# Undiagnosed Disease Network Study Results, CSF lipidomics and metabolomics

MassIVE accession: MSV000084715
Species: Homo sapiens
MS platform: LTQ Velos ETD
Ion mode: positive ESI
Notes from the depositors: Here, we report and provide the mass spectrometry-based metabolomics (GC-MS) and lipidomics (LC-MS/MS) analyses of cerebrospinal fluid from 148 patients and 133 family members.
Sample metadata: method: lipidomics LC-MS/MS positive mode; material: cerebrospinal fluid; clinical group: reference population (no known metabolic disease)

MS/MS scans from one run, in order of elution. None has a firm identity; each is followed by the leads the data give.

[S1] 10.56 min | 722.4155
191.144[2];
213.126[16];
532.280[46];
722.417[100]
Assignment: Tentatively Antioxidant TH-1790, Cc1cc(C(C)(C)C)c(O)c(C)c1Cn1c(=O)n(Cc2c(C)cc(C(C)(C)C)c(O)c2C)c(=O)n(Cc2c(C)cc(C(C)(C)C)c(O)c2C)c1=O (C42H57N3O6, [M+Na]+). Class: Benzene and substituted derivatives. Confidence 0.57.
Possible structures for C42H57N3O6 [M+Na]+ (probability): Antioxidant TH-1790, Cc1cc(C(C)(C)C)c(O)c(C)c1Cn1c(=O)n(Cc2c(C)cc(C(C)(C)C)c(O)c2C)c(=O)n(Cc2c(C)cc(C(C)(C)C)c(O)c2C)c1=O (57%); CCc1cc(Cn2c(=O)n(Cc3cc(CC)c(O)c(C(C)(C)C)c3)c(=O)n(Cc3cc(CC)c(O)c(C(C)(C)C)c3)c2=O)cc(C(C)(C)C)c1O (4%); CC(C)c1cc(Cn2c(=O)n(Cc3cc(C(C)C)c(O)c(C(C)C)c3)c(=O)n(Cc3cc(C(C)C)c(O)c(C(C)C)c3)c2=O)cc(C(C)C)c1O (4%); not listed (35%)
Assigned peaks: 722.417 = C42H57N3NaO6+ (precursor); 532.280 = C29H39N3NaO5+; 213.126 = C13H18NaO+; 191.144 = C13H19O+

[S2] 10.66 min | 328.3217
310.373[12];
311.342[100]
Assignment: Ion formula probably C20H42NO2+. Some main peaks are unassigned, so the spectrum may be mixed.

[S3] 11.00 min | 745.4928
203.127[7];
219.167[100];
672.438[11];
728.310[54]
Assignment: Ion formula probably C44H65N4O6+. This ion alone may not settle the call. Some main peaks are unassigned, so the spectrum may be mixed.

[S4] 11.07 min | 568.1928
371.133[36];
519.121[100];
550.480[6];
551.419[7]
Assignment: Reads as siloxane background ion. A better scan would help confirm this. Confidence 0.93.

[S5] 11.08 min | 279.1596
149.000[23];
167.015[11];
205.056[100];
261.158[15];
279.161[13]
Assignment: Composition C16H23O4+; not identified further. A better scan would help confirm this. Some main peaks are unassigned, so the spectrum may be mixed.

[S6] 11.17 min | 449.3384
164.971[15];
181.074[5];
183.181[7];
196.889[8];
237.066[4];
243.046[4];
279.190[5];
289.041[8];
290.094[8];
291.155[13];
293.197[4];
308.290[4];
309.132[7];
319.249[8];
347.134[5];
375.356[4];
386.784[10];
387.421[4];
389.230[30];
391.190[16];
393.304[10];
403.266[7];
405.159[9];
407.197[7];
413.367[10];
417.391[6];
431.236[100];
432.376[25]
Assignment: Ion formula probably C26H45N2O4+. A better scan would help confirm this.

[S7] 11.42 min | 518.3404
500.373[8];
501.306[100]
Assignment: Ion formula probably C30H49NO4P+. This ion alone may not settle the call.

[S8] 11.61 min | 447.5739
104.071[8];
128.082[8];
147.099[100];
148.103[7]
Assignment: Fragments with one fitting formula: 128.082 C5H10N3O+, 104.071 C4H10NO2+. Formula: undetermined. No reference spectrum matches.

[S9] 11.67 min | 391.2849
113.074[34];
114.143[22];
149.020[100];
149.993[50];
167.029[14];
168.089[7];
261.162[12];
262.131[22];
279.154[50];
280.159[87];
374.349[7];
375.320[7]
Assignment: Ion C24H39O4+, likely [M+H]+ of C24H38O4; structure open. Some main peaks are unassigned, so the spectrum may be mixed.

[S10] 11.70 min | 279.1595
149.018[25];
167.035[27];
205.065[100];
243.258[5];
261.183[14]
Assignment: Composition C16H23O4+; not identified further. A better scan would help confirm this. Some main peaks are unassigned, so the spectrum may be mixed.

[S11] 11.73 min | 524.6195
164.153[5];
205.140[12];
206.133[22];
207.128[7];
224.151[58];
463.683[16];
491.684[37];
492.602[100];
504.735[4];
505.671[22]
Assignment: Reads as inorganic or metal-containing ion. A better scan would help confirm this. Confidence 0.78.

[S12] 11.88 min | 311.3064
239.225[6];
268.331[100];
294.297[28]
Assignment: Ion formula probably C19H39N2O+. A better scan would help confirm this. Some main peaks are unassigned, so the spectrum may be mixed.

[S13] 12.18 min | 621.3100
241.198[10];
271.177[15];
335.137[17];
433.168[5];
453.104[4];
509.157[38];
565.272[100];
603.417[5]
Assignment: Composition C33H51O7P2+; not identified further. A better scan would help confirm this. Some main peaks are unassigned, so the spectrum may be mixed.

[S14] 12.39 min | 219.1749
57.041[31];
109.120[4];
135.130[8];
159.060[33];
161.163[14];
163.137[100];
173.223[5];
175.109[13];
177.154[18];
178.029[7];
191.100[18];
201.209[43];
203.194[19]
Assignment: Composition C15H23O+; not identified further. A better scan would help confirm this.

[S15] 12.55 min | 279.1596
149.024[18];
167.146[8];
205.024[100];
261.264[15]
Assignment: Ion C16H23O4+, likely [M+H]+ of C16H22O4; structure open. Some main peaks are unassigned, so the spectrum may be mixed.

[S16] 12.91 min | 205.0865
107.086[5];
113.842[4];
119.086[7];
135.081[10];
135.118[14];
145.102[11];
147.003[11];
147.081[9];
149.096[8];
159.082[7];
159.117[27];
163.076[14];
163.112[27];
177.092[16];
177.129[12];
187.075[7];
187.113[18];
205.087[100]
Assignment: Ion formula probably C12H13O3+. A better scan would help confirm this.
